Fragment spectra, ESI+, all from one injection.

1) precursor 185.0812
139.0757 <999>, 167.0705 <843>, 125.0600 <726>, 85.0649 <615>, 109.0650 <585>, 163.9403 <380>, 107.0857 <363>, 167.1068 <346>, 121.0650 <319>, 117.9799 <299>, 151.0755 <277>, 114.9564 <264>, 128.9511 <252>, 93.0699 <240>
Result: Precursor loses H2O to 167.0705, CH2O2 to 139.0757, C2H4O2 to 125.0600, CH2O2 + H2O to 121.0650. Fragments with one fitting formula: 167.0705 C9H11O3+, 151.0755 C9H11O2+, 139.0757 C8H11O2+, 125.0600 C7H9O2+, 121.0650 C8H9O+, 109.0650 C7H9O+, 107.0857 C8H11+, 93.0699 C7H9+, 85.0649 C5H9O+. Observed at 1.0 min.

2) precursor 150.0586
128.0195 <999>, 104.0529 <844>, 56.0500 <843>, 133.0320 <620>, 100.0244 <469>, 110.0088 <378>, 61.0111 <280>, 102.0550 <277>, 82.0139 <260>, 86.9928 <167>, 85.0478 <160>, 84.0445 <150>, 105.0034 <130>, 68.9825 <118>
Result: Best structure, with high confidence: Methionine, CSCCC(N)C(=O)O (C5H11NO2S, [M+H]+). Class: Carboxylic acids and derivatives. (p = 0.91). Observed at 0.3 min.
Assigned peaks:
- 133.0320 C5H9O2S+ (NH3 lost)
- 104.0529 C4H10NS+ (CH2O2 lost)
- 102.0550 C4H8NO2+ (CH4S lost)
- 84.0445 C4H6NO+ (CH6OS lost)
- 61.0111 C2H5S+ (C3H7NO2 lost)
- 56.0500 C3H6N+ (C2H6O2S lost)
Ranked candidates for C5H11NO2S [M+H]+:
- Methionine, CSCCC(N)C(=O)O 91%
- none of these 9%

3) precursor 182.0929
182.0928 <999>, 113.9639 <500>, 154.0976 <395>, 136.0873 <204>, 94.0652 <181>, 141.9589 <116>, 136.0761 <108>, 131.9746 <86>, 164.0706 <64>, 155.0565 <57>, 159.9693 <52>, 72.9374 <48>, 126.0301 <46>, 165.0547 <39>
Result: Ion formula probably C8H12N3O2+. This ion alone may not settle the call. Observed at 0.5 min.

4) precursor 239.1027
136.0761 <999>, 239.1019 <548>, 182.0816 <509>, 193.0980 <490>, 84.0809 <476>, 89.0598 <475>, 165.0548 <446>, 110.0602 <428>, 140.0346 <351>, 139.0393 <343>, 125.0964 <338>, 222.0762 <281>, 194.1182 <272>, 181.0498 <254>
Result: [M+H]+ of C11H14N2O4; a weak lead is Gly-Tyr, NCC(=O)NC(Cc1ccc(O)cc1)C(=O)O or something close to it. Class: Carboxylic acids and derivatives. (p = 0.62). Observed at 0.5 min.
Assigned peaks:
- 239.1019 C11H15N2O4+ precursor
- 222.0762 C11H12NO4+ (NH3 lost)
- 193.0980 C10H13N2O2+ (CH2O2 lost)
- 182.0816 C9H12NO3+ (C2H3NO lost)
- 181.0498 C9H9O4+ (C2H6N2 lost)
- 165.0548 C9H9O3+ (C2H6N2O lost)
- 140.0346 C6H6NO3+ (C5H9NO lost)
- 139.0393 C7H7O3+ (C4H8N2O lost)
- 136.0761 C8H10NO+ (C3H5NO3 lost)
- 125.0964 C8H13O+ (C3H2N2O3 lost)
- 110.0602 C6H8NO+ (C5H7NO3 lost)
- 89.0598 C4H9O2+ (C7H6N2O2 lost)
- 84.0809 C5H10N+ (C6H5NO4 lost)
Ranked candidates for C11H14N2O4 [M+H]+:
- Gly-Tyr, NCC(=O)NC(Cc1ccc(O)cc1)C(=O)O 62%
- none of these 38%

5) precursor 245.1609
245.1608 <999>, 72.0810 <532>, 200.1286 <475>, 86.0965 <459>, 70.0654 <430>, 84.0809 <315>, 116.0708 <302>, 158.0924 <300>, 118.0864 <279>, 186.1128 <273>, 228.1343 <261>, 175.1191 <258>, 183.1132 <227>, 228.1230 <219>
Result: [M+H]+ of C10H20N4O3; a weak lead is C4:0 N-Acyl Arginine, CCCC(=O)NC(CCCNC(=N)N)C(=O)O or something close to it. The candidate was generated in silico. Class: Carboxylic acids and derivatives. (p = 0.72). Observed at 0.5 min.
Assigned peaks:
- 245.1608 C10H21N4O3+ precursor
- 228.1343 C10H18N3O3+ (NH3 lost)
- 186.1128 C9H16NO3+ (CH5N3 lost)
- 183.1132 C9H15N2O2+ (CH6N2O lost)
- 175.1191 C6H15N4O2+ (C4H6O lost)
- 158.0924 C6H12N3O2+ (C4H9NO lost)
- 118.0864 C5H12NO2+ (C5H9N3O lost)
- 116.0708 C5H10NO2+ (C5H11N3O lost)
- 86.0965 C5H12N+ (C5H9N3O3 lost)
- 84.0809 C5H10N+ (C5H11N3O3 lost)
- 72.0810 C4H10N+ (C6H11N3O3 lost)
- 70.0654 C4H8N+ (C6H13N3O3 lost)
Ranked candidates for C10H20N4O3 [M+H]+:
- C4:0 N-Acyl Arginine, CCCC(=O)NC(CCCNC(=N)N)C(=O)O (in silico) 72%
- none of these 28%

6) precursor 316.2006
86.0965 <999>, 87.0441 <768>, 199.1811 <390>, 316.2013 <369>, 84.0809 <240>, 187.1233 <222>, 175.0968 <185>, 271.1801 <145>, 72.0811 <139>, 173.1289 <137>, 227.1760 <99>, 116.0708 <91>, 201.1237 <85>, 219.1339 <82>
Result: Precursor loses CH3NO to 271.1801. Fragments with one fitting formula: 173.1289 C8H17N2O2+, 116.0708 C5H10NO2+, 87.0441 C4H7O2+, 86.0965 C5H12N+, 84.0809 C5H10N+, 72.0811 C4H10N+. Often a marker: 86.0965 (leucine or isoleucine immonium), 84.0809 (lysine or pipecolate immonium); isomers are possible. Observed at 1.4 min.

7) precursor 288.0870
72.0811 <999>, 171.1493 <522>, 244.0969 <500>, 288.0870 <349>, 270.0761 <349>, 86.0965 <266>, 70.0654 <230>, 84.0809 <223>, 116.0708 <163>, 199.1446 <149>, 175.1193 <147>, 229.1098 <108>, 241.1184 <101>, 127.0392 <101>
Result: Ion formula probably C15H14NO5+. A better scan would help confirm this. Observed at 0.5 min.

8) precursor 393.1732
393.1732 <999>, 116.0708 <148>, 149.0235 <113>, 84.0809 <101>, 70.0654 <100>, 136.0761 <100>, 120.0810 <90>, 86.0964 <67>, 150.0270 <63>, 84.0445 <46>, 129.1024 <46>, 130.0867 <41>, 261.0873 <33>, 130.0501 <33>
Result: Fragments with one fitting formula: 136.0761 C8H10NO+, 130.0867 C6H12NO2+, 130.0501 C5H8NO3+, 129.1024 C6H13N2O+, 120.0810 C8H10N+, 116.0708 C5H10NO2+, 86.0964 C5H12N+, 84.0809 C5H10N+, 84.0445 C4H6NO+, 70.0654 C4H8N+. Often a marker: 136.0761 (tyrosine immonium), 120.0810 (phenylalanine immonium), 86.0964 (leucine or isoleucine immonium); isomers are possible. Observed at 0.6 min.

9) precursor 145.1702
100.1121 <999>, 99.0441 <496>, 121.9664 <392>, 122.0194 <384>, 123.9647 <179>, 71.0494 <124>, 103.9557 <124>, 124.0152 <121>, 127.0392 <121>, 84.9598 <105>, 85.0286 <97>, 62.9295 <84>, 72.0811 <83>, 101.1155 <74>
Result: C8H21N2+; most likely C8H20N2 as [M+H]+. No structure assigned. Some main peaks are unassigned, so the spectrum may be mixed. Observed at 0.1 min.

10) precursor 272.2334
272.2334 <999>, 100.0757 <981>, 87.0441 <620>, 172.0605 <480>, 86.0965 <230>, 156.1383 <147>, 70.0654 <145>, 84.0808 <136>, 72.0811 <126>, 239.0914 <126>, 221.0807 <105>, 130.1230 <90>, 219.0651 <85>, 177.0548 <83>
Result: C14H30N3O2+; most likely C14H29N3O2 as [M+H]+. No structure assigned. A better scan would help confirm this. (p = 0.85). Observed at 1.3 min.
Assigned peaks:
- 272.2334 C14H30N3O2+ precursor
- 156.1383 C9H18NO+ (C5H12N2O lost)
- 130.1230 C7H16NO+ (C7H14N2O lost)
- 100.0757 C5H10NO+ (C9H20N2O lost)
- 87.0441 C4H7O2+ (C10H23N3 lost)
- 86.0965 C5H12N+ (C9H18N2O2 lost)
- 84.0808 C5H10N+ (C9H20N2O2 lost)
- 72.0811 C4H10N+
- 70.0654 C4H8N+

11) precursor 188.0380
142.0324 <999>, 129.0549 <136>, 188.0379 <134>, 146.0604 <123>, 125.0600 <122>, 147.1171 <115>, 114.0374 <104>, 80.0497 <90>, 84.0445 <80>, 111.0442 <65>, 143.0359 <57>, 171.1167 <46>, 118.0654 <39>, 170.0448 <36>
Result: Tentatively O=C(O)C1CSC2CCC(=O)N21 (C7H9NO3S, [M+H]+). (p = 0.55). Observed at 1.2 min.
Assigned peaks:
- 188.0379 C7H10NO3S+ precursor
- 142.0324 C6H8NOS+ (CH2O2 lost)
- 129.0549 C6H9O3+ (CHNS lost)
- 125.0600 C7H9O2+ (HNOS lost)
- 114.0374 C5H8NS+ (C2H2O3 lost)
- 111.0442 C6H7O2+ (CH3NOS lost)
- 84.0445 C4H6NO+ (C3H4O2S lost)
- 80.0497 C5H6N+ (C2H4O3S lost)
Ranked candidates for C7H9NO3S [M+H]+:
- O=C(O)C1CSC2CCC(=O)N21 55%
- none of these 45%

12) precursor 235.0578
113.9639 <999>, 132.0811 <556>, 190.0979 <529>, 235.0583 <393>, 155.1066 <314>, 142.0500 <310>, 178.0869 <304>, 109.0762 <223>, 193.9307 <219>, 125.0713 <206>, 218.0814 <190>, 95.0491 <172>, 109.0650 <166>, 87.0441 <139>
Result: Composition C10H12NaO5+; not identified further. This ion alone may not settle the call. Some main peaks are unassigned, so the spectrum may be mixed. Observed at 1.0 min.

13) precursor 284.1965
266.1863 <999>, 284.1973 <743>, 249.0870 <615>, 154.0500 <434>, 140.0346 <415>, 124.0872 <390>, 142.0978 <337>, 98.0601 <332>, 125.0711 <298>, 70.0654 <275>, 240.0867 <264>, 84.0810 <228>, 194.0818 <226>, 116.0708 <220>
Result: C14H26N3O3+; most likely C14H25N3O3 as [M+H]+. No structure assigned. A better scan would help confirm this. (p = 0.72). Observed at 0.8 min.
Assigned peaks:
- 284.1973 C14H26N3O3+ precursor
- 266.1863 C14H24N3O2+ (H2O lost)
- 154.0500 C7H8NO3+ (C7H18N2 lost)
- 142.0978 C6H12N3O+ (C8H14O2 lost)
- 140.0346 C6H6NO3+ (C8H20N2 lost)
- 125.0711 C6H9N2O+ (C8H17NO2 lost)
- 124.0872 C6H10N3+ (C8H16O3 lost)
- 116.0708 C5H10NO2+ (C9H16N2O lost)
- 98.0601 C5H8NO+ (C9H18N2O2 lost)
- 84.0810 C5H10N+
- 70.0654 C4H8N+

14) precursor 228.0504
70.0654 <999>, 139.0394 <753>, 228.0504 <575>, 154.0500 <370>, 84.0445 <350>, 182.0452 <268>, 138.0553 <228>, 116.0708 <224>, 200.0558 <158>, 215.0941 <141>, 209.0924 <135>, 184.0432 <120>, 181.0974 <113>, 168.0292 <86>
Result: Ion formula probably C9H10NO6+. (p = 0.76). Observed at 0.6 min.
Assigned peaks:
- 228.0504 C9H10NO6+ precursor
- 200.0558 C8H10NO5+ (CO lost)
- 182.0452 C8H8NO4+ (CH2O2 lost)
- 168.0292 C7H6NO4+ (C2H4O2 lost)
- 154.0500 C7H8NO3+ (C2H2O3 lost)
- 139.0394 C7H7O3+ (C2H3NO3 lost)
- 138.0553 C7H8NO2+ (C2H2O4 lost)
- 84.0445 C4H6NO+ (C5H4O5 lost)

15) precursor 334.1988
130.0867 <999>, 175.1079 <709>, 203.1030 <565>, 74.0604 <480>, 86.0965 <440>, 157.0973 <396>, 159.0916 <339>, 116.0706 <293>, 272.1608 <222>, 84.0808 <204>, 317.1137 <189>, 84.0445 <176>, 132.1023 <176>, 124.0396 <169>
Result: [M+H]+ of C14H27N3O6; a weak lead is Thr-Thr-Leu, CC(C)CC(NC(=O)C(NC(=O)C(N)C(C)O)C(C)O)C(=O)O or something close to it. (p = 0.51). Observed at 1.2 min.
Assigned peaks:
- 272.1608 C12H22N3O4+ (C2H6O2 lost)
- 203.1030 C8H15N2O4+ (C6H13NO2 lost)
- 175.1079 C7H15N2O3+ (C7H13NO3 lost)
- 159.0916 C10H11N2+ (C4H17NO6 lost)
- 157.0973 C7H13N2O2+ (C7H15NO4 lost)
- 132.1023 C6H14NO2+
- 130.0867 C6H12NO2+
- 124.0396 C6H6NO2+
- 116.0706 C5H10NO2+
- 86.0965 C5H12N+
- 84.0808 C5H10N+
- 84.0445 C4H6NO+
- 74.0604 C3H8NO+
Ranked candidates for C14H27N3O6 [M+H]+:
- Thr-Thr-Leu, CC(C)CC(NC(=O)C(NC(=O)C(N)C(C)O)C(C)O)C(=O)O 15%
- Thr-Thr-Ile, CCC(C)C(NC(=O)C(NC(=O)C(N)C(C)O)C(C)O)C(=O)O 11%
- none of these 74%

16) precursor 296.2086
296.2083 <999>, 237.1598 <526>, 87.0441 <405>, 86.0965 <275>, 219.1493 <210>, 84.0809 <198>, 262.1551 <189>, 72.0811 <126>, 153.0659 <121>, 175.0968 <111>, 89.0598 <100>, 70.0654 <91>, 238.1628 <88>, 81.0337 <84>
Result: Fragments with one fitting formula: 153.0659 C7H9N2O2+, 89.0598 C4H9O2+, 87.0441 C4H7O2+, 86.0965 C5H12N+, 84.0809 C5H10N+, 81.0337 C5H5O+, 72.0811 C4H10N+, 70.0654 C4H8N+. Often a marker: 89.0598 (polyethylene glycol unit), 86.0965 (leucine or isoleucine immonium), 84.0809 (lysine or pipecolate immonium); isomers are possible. Observed at 1.5 min.

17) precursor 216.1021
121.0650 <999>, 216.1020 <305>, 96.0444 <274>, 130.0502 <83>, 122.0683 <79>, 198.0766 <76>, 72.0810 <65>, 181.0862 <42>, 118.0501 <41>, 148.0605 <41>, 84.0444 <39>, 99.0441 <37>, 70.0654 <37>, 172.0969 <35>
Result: Ion formula probably C13H14NO2+. (p = 0.62). Observed at 0.7 min.
Assigned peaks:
- 216.1020 C13H14NO2+ precursor
- 121.0650 C8H9O+ (C5H5NO lost)
- 96.0444 C5H6NO+ (C8H8O lost)

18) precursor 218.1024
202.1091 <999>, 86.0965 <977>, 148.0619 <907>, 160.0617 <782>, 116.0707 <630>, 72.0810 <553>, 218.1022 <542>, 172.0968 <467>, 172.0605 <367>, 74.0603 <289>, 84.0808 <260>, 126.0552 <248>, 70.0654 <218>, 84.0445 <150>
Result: C9H16NO5+; most likely C9H15NO5 as [M+H]+. No structure assigned. (p = 0.81). Observed at 0.3 min.
Assigned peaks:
- 218.1022 C9H16NO5+ precursor
- 172.0968 C8H14NO3+ (CH2O2 lost)
- 172.0605 C7H10NO4+ (C2H6O lost)
- 160.0617 C6H10NO4+ (C3H6O lost)
- 126.0552 C6H8NO2+ (C3H8O3 lost)
- 116.0707 C5H10NO2+ (C4H6O3 lost)
- 86.0965 C5H12N+ (C4H4O5 lost)
- 84.0808 C5H10N+ (C4H6O5 lost)
- 84.0445 C4H6NO+ (C5H10O4 lost)
- 74.0603 C3H8NO+ (C6H8O4 lost)
- 72.0810 C4H10N+ (C5H6O5 lost)
- 70.0654 C4H8N+ (C5H8O5 lost)

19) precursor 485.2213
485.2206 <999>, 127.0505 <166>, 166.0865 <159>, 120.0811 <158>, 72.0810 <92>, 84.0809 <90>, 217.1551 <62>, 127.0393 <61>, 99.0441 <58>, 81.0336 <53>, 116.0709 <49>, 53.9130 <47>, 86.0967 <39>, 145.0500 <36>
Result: Candidate ion formulas, none certain: C25H33N4O4S+, score 0.13. Fragments with one fitting formula: 166.0865 C9H12NO2+, 145.0500 C6H9O4+, 127.0505 C5H7N2O2+, 127.0393 C6H7O3+, 120.0811 C8H10N+, 116.0709 C5H10NO2+, 99.0441 C5H7O2+, 86.0967 C5H12N+, 84.0809 C5H10N+, 81.0336 C5H5O+, 72.0810 C4H10N+. Often a marker: 120.0811 (phenylalanine immonium), 86.0967 (leucine or isoleucine immonium), 84.0809 (lysine or pipecolate immonium); isomers are possible. Observed at 0.5 min.

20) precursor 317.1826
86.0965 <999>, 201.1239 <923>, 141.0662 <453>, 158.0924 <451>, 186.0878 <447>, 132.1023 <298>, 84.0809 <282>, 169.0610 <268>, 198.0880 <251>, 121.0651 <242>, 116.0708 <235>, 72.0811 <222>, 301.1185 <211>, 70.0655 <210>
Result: C13H25N4O5+; most likely C13H24N4O5 as [M+H]+. No structure assigned. (p = 0.88). Observed at 0.7 min.
Assigned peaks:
- 201.1239 C9H17N2O3+ (C4H8N2O2 lost)
- 198.0880 C8H12N3O3+ (C5H13NO2 lost)
- 186.0878 C7H12N3O3+ (C6H13NO2 lost)
- 169.0610 C7H9N2O3+ (C6H16N2O2 lost)
- 158.0924 C6H12N3O2+ (C7H13NO3 lost)
- 141.0662 C6H9N2O2+ (C7H16N2O3 lost)
- 132.1023 C6H14NO2+ (C7H11N3O3 lost)
- 121.0651 C8H9O+ (C5H16N4O4 lost)
- 116.0708 C5H10NO2+
- 86.0965 C5H12N+
- 84.0809 C5H10N+
- 72.0811 C4H10N+
- 70.0655 C4H8N+

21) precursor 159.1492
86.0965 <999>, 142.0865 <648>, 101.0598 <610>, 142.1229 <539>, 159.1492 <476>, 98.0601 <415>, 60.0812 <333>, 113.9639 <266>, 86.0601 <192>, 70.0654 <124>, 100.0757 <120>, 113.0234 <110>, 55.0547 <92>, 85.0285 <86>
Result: C8H19N2O+; most likely C8H18N2O as [M+H]+. No structure assigned. (p = 0.80). Observed at 0.4 min.
Assigned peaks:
- 159.1492 C8H19N2O+ precursor
- 142.1229 C8H16NO+ (NH3 lost)
- 100.0757 C5H10NO+ (C3H9N lost)
- 86.0965 C5H12N+ (C3H7NO lost)
- 86.0601 C4H8NO+ (C4H11N lost)
- 70.0654 C4H8N+ (C4H11NO lost)
- 60.0812 C3H10N+ (C5H9NO lost)
- 55.0547 C4H7+ (C4H12N2O lost)
Ranked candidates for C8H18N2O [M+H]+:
- C3:0 Cadaverine, CCC(=O)NCCCCCN 22%
- none of these 78%

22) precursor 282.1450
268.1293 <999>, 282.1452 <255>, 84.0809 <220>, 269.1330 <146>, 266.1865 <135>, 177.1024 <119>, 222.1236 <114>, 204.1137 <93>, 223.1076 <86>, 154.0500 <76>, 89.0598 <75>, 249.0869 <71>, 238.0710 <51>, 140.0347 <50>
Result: Ion formula probably C13H20N3O4+. This ion alone may not settle the call. (p = 0.56). Observed at 0.7 min.
Assigned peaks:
- 282.1452 C13H20N3O4+ precursor
- 268.1293 C12H18N3O4+ (CH2 lost)
- 223.1076 C11H15N2O3+ (C2H5NO lost)
- 222.1236 C11H16N3O2+ (C2H4O2 lost)
- 204.1137 C11H14N3O+ (C2H6O3 lost)
- 177.1024 C10H13N2O+ (C3H7NO3 lost)
- 154.0500 C7H8NO3+ (C6H12N2O lost)
- 140.0347 C6H6NO3+ (C7H14N2O lost)
- 89.0598 C4H9O2+ (C9H11N3O2 lost)
- 84.0809 C5H10N+ (C8H10N2O4 lost)

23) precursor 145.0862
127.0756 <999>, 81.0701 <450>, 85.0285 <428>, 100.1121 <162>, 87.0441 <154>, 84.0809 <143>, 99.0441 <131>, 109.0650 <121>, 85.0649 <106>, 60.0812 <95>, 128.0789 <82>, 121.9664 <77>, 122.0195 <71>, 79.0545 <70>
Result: Precursor loses H2O to 127.0756, 2 H2O to 109.0650, C2H6O to 99.0441, CH2O2 + H2O to 81.0701. Fragments with one fitting formula: 127.0756 C7H11O2+, 99.0441 C5H7O2+, 87.0441 C4H7O2+, 85.0649 C5H9O+, 85.0285 C4H5O2+, 84.0809 C5H10N+, 81.0701 C6H9+, 79.0545 C6H7+. Often a marker: 85.0285 (the acylcarnitine marker); isomers are possible. Observed at 0.6 min.

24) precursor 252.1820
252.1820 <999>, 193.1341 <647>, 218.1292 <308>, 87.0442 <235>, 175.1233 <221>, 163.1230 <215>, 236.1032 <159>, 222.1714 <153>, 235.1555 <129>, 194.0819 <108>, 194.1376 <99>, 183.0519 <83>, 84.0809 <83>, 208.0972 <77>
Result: Precursor loses NH3 to 235.1555, CH2O to 222.1714. Fragments with one fitting formula: 163.1230 C10H15N2+. Observed at 1.2 min.

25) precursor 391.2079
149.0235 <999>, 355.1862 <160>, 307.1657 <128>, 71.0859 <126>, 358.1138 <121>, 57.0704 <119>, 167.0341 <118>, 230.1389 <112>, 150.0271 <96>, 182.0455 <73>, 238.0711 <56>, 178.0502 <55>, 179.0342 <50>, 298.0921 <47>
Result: C17H31N2O8+; most likely C17H30N2O8 as [M+H]+. No structure assigned. A better scan would help confirm this. (p = 0.92). Observed at 1.5 min.
Assigned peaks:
- 355.1862 C17H27N2O6+ (2 H2O lost)
- 307.1657 C16H23N2O4+ (CH8O4 lost)
- 230.1389 C11H20NO4+ (C6H11NO4 lost)
- 182.0455 C8H8NO4+
- 179.0342 C9H7O4+
- 178.0502 C9H8NO3+
- 167.0341 C8H7O4+
- 149.0235 C8H5O3+
- 71.0859 C5H11+
- 57.0704 C4H9+
Ranked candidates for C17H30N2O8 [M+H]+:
- CC(C)CC(NCC(=O)C(O)C(O)C(O)CO)C(=O)N1CCCC1C(=O)O (in silico) 13%
- none of these 87%

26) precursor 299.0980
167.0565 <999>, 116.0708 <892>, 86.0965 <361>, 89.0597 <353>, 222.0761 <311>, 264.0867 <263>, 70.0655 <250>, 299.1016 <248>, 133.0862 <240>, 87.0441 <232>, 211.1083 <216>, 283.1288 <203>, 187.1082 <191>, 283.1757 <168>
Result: Precursor loses C5H8O4 to 167.0565. Fragments with one fitting formula: 167.0565 C6H7N4O2+, 133.0862 C6H13O3+, 116.0708 C5H10NO2+, 89.0597 C4H9O2+, 87.0441 C4H7O2+, 86.0965 C5H12N+, 70.0655 C4H8N+. Often a marker: 133.0862 (polyethylene glycol unit), 89.0597 (polyethylene glycol unit), 86.0965 (leucine or isoleucine immonium); isomers are possible. Observed at 0.9 min.

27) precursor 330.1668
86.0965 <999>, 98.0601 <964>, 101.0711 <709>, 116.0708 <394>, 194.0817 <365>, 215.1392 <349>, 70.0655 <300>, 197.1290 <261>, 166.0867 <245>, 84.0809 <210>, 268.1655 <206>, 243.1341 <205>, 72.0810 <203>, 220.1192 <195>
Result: Ion formula probably C14H24N3O6+. (p = 0.56). Observed at 0.6 min.
Assigned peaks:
- 268.1655 C13H22N3O3+ (CH2O3 lost)
- 243.1341 C11H19N2O4+ (C3H5NO2 lost)
- 220.1192 C9H18NO5+ (C5H6N2O lost)
- 215.1392 C10H19N2O3+ (C4H5NO3 lost)
- 197.1290 C10H17N2O2+ (C4H7NO4 lost)
- 194.0817 C10H12NO3+ (C4H12N2O3 lost)
- 166.0867 C9H12NO2+ (C5H12N2O4 lost)
- 116.0708 C5H10NO2+
- 101.0711 C4H9N2O+
- 98.0601 C5H8NO+
- 86.0965 C5H12N+
- 84.0809 C5H10N+
- 72.0810 C4H10N+
- 70.0655 C4H8N+

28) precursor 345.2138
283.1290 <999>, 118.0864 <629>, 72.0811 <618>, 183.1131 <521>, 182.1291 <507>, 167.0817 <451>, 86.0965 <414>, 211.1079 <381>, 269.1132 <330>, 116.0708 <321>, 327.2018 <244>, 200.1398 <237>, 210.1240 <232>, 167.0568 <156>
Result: C15H29N4O5+; most likely C15H28N4O5 as [M+H]+. No structure assigned. (p = 0.97). Observed at 0.8 min.
Assigned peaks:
- 211.1079 C10H15N2O3+ (C5H14N2O2 lost)
- 210.1240 C10H16N3O2+ (C5H13NO3 lost)
- 200.1398 C9H18N3O2+ (C6H11NO3 lost)
- 183.1131 C9H15N2O2+ (C6H14N2O3 lost)
- 182.1291 C9H16N3O+ (C6H13NO4 lost)
- 167.0817 C8H11N2O2+ (C7H18N2O3 lost)
- 167.0568 C6H7N4O2+ (C9H22O3 lost)
- 118.0864 C5H12NO2+
- 116.0708 C5H10NO2+
- 86.0965 C5H12N+
- 72.0811 C4H10N+
Ranked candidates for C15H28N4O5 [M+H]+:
- Gln-Val-Val, CC(C)C(NC(=O)C(NC(=O)C(N)CCC(N)=O)C(C)C)C(=O)O 24%
- none of these 76%

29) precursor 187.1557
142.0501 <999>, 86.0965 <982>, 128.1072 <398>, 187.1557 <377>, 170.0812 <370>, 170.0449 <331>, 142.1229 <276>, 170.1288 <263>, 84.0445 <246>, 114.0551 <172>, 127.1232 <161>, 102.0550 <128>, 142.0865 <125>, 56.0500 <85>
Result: Composition C8H19N4O+; not identified further. Observed at 0.4 min.

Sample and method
Organism: Homo sapiens
MS platform: Q Exactive
Study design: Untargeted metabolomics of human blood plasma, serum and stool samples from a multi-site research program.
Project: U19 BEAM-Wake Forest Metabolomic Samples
Keywords: Serum, Plasma, Fecal
MassIVE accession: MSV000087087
